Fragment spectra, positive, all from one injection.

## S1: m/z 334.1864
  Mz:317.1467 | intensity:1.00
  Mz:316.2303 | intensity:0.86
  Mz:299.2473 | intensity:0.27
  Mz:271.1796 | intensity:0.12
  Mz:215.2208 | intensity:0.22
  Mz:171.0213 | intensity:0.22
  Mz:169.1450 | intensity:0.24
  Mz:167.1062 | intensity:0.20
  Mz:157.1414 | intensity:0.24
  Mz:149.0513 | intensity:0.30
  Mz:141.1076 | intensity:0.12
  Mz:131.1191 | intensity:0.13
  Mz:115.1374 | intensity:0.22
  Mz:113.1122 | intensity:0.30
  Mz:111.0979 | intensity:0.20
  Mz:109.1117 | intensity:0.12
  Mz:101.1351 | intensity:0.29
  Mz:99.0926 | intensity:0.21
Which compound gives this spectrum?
Fragments with one fitting formula: 169.1450 C8H17N4+. Formula: undetermined. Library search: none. Retention time: 13.6 min.

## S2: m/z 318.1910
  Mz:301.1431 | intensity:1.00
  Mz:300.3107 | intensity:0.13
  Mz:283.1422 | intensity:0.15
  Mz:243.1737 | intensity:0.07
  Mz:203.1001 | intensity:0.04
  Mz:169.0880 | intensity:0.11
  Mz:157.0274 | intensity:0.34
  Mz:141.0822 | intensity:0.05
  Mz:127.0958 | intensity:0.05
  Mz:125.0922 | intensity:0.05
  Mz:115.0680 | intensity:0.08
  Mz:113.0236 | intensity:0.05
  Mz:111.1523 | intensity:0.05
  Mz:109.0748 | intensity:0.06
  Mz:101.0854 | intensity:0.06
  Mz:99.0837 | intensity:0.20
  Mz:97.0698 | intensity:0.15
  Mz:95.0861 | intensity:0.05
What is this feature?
Composition C15H28NO6+; not identified further. A better scan would help confirm this. Some main peaks are unassigned, so the spectrum may be mixed. Retention time: 13.2 min.

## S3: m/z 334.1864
  Mz:316.1914 | intensity:0.20
  Mz:215.1285 | intensity:1.00 | assignment:C11H19O4+
  Mz:169.0865 | intensity:0.45 | assignment:C9H13O3+
  Mz:157.0853 | intensity:0.20 | assignment:C8H13O3+
  Mz:141.0916 | intensity:0.21 | assignment:C8H13O2+
  Mz:131.0701 | intensity:0.37 | assignment:C6H11O3+
  Mz:123.0806 | intensity:0.41 | assignment:C8H11O+
  Mz:115.0753 | intensity:0.35 | assignment:C6H11O2+
  Mz:113.0598 | intensity:0.37 | assignment:C6H9O2+
  Mz:109.0648 | intensity:0.22 | assignment:C7H9O+
  Mz:101.0598 | intensity:0.54 | assignment:C5H9O2+
  Mz:99.0439 | intensity:0.82 | assignment:C5H7O2+
  Mz:97.0646 | intensity:0.86 | assignment:C6H9O+
  Mz:92.0568 | intensity:0.15
What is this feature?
Best ion formula, uncertain: C15H28NO7+. A better scan would help confirm this. Retention time: 13.3 min.

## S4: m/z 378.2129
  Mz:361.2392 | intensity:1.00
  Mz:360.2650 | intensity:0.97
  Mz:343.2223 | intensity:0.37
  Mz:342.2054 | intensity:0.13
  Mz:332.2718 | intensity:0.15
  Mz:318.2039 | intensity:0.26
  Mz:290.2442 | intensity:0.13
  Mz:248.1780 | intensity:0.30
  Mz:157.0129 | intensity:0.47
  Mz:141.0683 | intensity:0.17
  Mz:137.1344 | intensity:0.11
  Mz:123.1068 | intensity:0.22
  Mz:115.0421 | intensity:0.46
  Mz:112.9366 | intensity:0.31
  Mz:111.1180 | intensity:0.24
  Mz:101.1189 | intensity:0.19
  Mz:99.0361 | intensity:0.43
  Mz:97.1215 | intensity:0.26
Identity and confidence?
Best ion formula, uncertain: C17H32NO8+. A better scan would help confirm this. Retention time: 13.1 min.

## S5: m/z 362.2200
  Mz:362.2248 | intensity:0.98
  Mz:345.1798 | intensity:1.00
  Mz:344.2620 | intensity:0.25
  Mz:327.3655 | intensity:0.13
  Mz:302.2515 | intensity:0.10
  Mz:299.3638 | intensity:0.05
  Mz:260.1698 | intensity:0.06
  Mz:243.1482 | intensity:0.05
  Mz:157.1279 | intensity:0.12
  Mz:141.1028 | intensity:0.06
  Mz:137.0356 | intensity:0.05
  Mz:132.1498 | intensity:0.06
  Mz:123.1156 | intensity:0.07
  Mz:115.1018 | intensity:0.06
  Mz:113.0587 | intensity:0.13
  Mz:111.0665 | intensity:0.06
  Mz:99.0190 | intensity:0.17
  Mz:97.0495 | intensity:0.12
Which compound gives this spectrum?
Fragments with one fitting formula: 141.1028 C7H13N2O+, 132.1498 C6H18N3+, 111.0665 C4H7N4+, 99.0190 C3H3N2O2+. Formula: undetermined. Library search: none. Retention time: 13.5 min.

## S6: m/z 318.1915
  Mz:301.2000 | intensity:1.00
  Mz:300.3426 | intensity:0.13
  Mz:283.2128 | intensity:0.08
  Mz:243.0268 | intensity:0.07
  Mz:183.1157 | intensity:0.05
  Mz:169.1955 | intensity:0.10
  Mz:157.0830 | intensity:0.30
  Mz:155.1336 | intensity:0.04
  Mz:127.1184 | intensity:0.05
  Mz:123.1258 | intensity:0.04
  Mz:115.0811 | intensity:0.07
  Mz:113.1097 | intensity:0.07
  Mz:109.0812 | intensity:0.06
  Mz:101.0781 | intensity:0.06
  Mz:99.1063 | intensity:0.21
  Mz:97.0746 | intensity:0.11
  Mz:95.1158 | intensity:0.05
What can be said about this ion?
Composition C15H28NO6+; not identified further. A better scan would help confirm this. Some main peaks are unassigned, so the spectrum may be mixed. Retention time: 13.5 min.

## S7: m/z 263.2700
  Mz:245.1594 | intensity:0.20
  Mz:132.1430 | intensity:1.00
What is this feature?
Best ion formula, uncertain: C14H35N2O2+. A better scan would help confirm this. Some main peaks are unassigned, so the spectrum may be mixed. Retention time: 13.1 min.

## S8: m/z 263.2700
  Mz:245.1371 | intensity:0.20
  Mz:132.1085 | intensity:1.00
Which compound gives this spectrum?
Best ion formula, uncertain: C14H35N2O2+. A better scan would help confirm this. Some main peaks are unassigned, so the spectrum may be mixed. Retention time: 13.4 min.

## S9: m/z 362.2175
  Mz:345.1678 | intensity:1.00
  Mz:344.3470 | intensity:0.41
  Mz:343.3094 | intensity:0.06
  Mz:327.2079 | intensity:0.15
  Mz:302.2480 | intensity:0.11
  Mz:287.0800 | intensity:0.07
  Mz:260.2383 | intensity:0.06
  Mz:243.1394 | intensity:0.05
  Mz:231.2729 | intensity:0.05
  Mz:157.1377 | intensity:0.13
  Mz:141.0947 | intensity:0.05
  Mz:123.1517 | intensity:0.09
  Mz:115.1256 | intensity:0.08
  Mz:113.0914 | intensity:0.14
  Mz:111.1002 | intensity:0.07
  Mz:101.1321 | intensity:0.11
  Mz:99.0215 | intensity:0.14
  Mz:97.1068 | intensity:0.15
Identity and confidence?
Composition C17H32NO7+; not identified further. A better scan would help confirm this. Retention time: 13.2 min.

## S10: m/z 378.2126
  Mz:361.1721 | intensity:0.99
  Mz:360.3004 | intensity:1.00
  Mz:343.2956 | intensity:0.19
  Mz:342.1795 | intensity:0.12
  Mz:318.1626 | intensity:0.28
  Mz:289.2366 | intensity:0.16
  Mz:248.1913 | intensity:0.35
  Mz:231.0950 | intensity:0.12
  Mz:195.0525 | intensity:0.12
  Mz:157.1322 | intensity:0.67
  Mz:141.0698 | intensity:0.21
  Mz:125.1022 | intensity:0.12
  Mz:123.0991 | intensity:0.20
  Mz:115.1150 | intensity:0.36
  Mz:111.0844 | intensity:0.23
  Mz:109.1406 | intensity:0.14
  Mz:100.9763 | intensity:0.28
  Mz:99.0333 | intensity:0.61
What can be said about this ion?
Best ion formula, uncertain: C17H32NO8+. A better scan would help confirm this. Retention time: 13.3 min.

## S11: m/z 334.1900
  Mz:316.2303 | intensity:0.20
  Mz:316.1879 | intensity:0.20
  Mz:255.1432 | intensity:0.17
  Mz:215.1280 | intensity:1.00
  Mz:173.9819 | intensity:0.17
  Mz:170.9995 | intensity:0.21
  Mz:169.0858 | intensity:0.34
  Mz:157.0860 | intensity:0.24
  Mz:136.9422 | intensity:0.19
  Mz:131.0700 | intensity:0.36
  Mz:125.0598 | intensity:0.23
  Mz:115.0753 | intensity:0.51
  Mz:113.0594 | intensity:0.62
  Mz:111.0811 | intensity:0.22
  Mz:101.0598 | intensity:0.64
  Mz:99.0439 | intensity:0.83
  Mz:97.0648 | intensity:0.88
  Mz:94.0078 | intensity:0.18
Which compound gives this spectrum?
Fragments with one fitting formula: 157.0860 C8H13O3+, 125.0598 C7H9O2+, 115.0753 C6H11O2+, 111.0811 C7H11O+, 101.0598 C5H9O2+, 99.0439 C5H7O2+, 97.0648 C6H9O+. Formula: undetermined. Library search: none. Retention time: 13.2 min.

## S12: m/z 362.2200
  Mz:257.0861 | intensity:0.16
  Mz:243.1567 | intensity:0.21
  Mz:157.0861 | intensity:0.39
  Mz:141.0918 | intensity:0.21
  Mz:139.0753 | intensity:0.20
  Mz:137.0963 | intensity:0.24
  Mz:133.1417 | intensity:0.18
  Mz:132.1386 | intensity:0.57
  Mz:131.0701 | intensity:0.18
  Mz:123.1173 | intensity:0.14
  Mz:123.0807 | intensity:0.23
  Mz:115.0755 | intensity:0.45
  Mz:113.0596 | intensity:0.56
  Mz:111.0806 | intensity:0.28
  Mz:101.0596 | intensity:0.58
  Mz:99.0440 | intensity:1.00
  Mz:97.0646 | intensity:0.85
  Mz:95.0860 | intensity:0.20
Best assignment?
Fragments with one fitting formula: 157.0861 C8H13O3+, 141.0918 C8H13O2+, 137.0963 C9H13O+, 132.1386 C7H18NO+, 123.1173 C9H15+, 123.0807 C8H11O+, 115.0755 C6H11O2+, 113.0596 C6H9O2+, 111.0806 C7H11O+, 101.0596 C5H9O2+, 99.0440 C5H7O2+, 95.0860 C7H11+. Formula: undetermined. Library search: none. Retention time: 13.6 min.

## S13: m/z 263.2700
  Mz:245.1537 | intensity:0.06
  Mz:132.1384 | intensity:1.00 | assignment:C7H18NO+
  Mz:104.9922 | intensity:0.12
Best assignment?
Best ion formula, uncertain: C14H35N2O2+. Retention time: 13.4 min.

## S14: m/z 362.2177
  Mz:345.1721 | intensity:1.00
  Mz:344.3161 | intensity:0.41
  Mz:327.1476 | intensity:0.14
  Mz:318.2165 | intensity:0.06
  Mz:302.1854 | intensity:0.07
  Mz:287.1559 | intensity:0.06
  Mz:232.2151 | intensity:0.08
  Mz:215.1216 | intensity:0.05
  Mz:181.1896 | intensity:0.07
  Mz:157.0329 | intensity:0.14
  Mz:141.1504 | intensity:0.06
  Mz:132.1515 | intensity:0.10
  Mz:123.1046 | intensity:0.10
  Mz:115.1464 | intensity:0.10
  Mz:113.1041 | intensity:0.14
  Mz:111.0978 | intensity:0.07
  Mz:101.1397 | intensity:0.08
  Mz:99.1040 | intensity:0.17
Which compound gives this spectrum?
Composition C17H32NO7+; not identified further. A better scan would help confirm this. Retention time: 13.3 min.

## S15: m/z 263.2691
  Mz:245.1538 | intensity:0.05
  Mz:132.1385 | intensity:1.00 | assignment:C7H18NO+
  Mz:104.9923 | intensity:0.08
Identity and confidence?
Best ion formula, uncertain: C14H35N2O2+. Retention time: 13.7 min.

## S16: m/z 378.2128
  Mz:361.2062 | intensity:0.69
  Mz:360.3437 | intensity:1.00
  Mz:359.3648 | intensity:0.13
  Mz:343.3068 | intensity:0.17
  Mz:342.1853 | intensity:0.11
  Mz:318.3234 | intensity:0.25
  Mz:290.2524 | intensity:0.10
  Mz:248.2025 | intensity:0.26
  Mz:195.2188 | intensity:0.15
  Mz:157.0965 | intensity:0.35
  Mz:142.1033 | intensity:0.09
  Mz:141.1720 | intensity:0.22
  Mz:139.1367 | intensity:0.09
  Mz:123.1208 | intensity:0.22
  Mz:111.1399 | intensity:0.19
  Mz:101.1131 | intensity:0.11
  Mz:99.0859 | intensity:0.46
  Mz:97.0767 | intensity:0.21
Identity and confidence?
Best ion formula, uncertain: C17H32NO8+. A better scan would help confirm this. Retention time: 13.6 min.

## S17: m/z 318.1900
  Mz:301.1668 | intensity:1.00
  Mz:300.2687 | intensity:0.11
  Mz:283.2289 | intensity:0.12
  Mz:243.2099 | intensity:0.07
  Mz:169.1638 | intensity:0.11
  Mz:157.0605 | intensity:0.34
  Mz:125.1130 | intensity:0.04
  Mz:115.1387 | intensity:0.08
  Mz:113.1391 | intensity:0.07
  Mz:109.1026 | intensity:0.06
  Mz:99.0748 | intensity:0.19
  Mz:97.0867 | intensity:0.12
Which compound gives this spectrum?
Composition C15H28NO6+; not identified further. A better scan would help confirm this. Retention time: 13.7 min.

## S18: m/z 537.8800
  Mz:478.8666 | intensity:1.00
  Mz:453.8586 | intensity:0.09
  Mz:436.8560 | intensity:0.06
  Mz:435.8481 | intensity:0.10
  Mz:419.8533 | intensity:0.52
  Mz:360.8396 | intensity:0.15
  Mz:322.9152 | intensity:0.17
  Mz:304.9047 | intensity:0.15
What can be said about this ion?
Reads as inorganic or metal-containing ion. Retention time: 13.2 min.

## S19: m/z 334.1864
  Mz:334.1860 | intensity:1.00 | assignment:precursor
  Mz:316.2318 | intensity:0.15
  Mz:316.1905 | intensity:0.21
  Mz:311.9174 | intensity:0.15
  Mz:296.0544 | intensity:0.13
  Mz:274.1798 | intensity:0.14
  Mz:215.1282 | intensity:0.91 | assignment:C11H19O4+
  Mz:172.8348 | intensity:0.12
  Mz:169.0868 | intensity:0.40 | assignment:C9H13O3+
  Mz:131.0702 | intensity:0.22 | assignment:C6H11O3+
  Mz:123.0807 | intensity:0.26 | assignment:C8H11O+
  Mz:115.0759 | intensity:0.38 | assignment:C6H11O2+
  Mz:113.0595 | intensity:0.43 | assignment:C6H9O2+
  Mz:109.0650 | intensity:0.16 | assignment:C7H9O+
  Mz:101.0595 | intensity:0.51 | assignment:C5H9O2+
  Mz:99.0440 | intensity:0.44 | assignment:C5H7O2+
  Mz:97.0647 | intensity:0.41 | assignment:C6H9O+
  Mz:91.0542 | intensity:0.16 | assignment:C7H7+
Best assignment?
Best ion formula, uncertain: C15H28NO7+. The call may need more than this one scan. Retention time: 13.6 min.

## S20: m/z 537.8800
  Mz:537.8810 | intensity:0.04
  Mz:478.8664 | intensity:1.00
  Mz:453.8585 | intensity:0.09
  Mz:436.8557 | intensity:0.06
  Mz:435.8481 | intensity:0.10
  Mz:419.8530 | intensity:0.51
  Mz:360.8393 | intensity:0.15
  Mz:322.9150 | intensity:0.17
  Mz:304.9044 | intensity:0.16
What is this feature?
Reads as inorganic or metal-containing ion. Retention time: 13.5 min.

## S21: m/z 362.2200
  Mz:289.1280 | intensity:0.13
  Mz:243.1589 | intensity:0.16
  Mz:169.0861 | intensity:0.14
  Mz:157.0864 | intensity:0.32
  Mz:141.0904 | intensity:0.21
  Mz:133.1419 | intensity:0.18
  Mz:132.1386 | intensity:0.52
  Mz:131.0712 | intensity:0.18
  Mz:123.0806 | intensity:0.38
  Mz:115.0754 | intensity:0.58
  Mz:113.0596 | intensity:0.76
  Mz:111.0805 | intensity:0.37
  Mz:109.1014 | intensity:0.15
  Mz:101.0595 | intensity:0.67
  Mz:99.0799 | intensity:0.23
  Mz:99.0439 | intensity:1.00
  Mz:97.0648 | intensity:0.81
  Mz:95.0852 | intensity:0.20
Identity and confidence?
Fragments with one fitting formula: 157.0864 C8H13O3+, 132.1386 C7H18NO+, 123.0806 C8H11O+, 115.0754 C6H11O2+, 113.0596 C6H9O2+, 111.0805 C7H11O+, 109.1014 C8H13+, 101.0595 C5H9O2+, 97.0648 C6H9O+, 95.0852 C7H11+. Formula: undetermined. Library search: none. Retention time: 13.5 min.

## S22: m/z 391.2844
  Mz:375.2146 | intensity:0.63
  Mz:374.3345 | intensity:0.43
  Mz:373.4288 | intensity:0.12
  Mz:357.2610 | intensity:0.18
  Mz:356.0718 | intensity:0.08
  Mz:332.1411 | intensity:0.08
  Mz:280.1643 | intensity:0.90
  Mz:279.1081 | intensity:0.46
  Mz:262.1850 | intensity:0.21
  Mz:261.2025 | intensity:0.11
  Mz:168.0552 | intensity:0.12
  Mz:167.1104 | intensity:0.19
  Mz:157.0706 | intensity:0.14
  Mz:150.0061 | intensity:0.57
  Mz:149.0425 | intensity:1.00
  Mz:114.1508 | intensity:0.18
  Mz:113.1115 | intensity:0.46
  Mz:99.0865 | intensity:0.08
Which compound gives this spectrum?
Best ion formula, uncertain: C24H39O4+. A better scan would help confirm this. Some main peaks are unassigned, so the spectrum may be mixed. Retention time: 13.3 min.

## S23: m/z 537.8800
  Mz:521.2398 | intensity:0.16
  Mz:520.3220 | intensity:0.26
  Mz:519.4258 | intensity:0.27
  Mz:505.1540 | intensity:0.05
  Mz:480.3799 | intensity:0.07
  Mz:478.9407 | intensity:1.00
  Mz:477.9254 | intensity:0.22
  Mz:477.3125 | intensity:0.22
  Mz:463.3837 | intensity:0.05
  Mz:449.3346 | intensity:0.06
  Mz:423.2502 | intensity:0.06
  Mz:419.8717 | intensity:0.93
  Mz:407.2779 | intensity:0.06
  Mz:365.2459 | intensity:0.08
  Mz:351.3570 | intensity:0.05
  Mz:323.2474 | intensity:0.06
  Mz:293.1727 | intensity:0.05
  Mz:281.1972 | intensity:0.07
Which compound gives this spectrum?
Reads as inorganic or metal-containing ion. A better scan would help confirm this. Retention time: 13.2 min.

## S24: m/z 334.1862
  Mz:318.9958 | intensity:0.17
  Mz:316.2248 | intensity:0.22
  Mz:316.1900 | intensity:0.22
  Mz:219.1584 | intensity:0.16 | assignment:C11H23O4+
  Mz:215.1283 | intensity:1.00 | assignment:C11H19O4+
  Mz:169.0857 | intensity:0.34 | assignment:C9H13O3+
  Mz:160.1317 | intensity:0.16
  Mz:157.0862 | intensity:0.28 | assignment:C8H13O3+
  Mz:131.0704 | intensity:0.32 | assignment:C6H11O3+
  Mz:125.0597 | intensity:0.19 | assignment:C7H9O2+
  Mz:123.0805 | intensity:0.21 | assignment:C8H11O+
  Mz:115.0754 | intensity:0.42 | assignment:C6H11O2+
  Mz:113.0596 | intensity:0.56 | assignment:C6H9O2+
  Mz:111.0802 | intensity:0.22 | assignment:C7H11O+
  Mz:101.0597 | intensity:0.45 | assignment:C5H9O2+
  Mz:99.0440 | intensity:0.55 | assignment:C5H7O2+
  Mz:97.0645 | intensity:0.62 | assignment:C6H9O+
  Mz:95.0851 | intensity:0.23 | assignment:C7H11+
What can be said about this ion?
Best ion formula, uncertain: C15H28NO7+. The call may need more than this one scan. Retention time: 13.5 min.

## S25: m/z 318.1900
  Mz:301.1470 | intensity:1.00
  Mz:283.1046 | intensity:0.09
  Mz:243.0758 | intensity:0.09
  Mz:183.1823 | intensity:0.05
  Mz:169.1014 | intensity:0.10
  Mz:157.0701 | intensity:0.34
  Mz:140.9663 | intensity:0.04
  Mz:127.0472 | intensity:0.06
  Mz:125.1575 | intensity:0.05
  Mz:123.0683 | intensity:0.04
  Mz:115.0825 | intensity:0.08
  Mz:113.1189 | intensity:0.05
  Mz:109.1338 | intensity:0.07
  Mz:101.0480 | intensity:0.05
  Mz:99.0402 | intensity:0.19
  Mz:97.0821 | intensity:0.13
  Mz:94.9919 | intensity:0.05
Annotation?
Composition C15H28NO6+; not identified further. A better scan would help confirm this. Some main peaks are unassigned, so the spectrum may be mixed. Retention time: 13.4 min.

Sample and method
Sample origin: Homo sapiens
MS platform: LTQ Velos ETD
This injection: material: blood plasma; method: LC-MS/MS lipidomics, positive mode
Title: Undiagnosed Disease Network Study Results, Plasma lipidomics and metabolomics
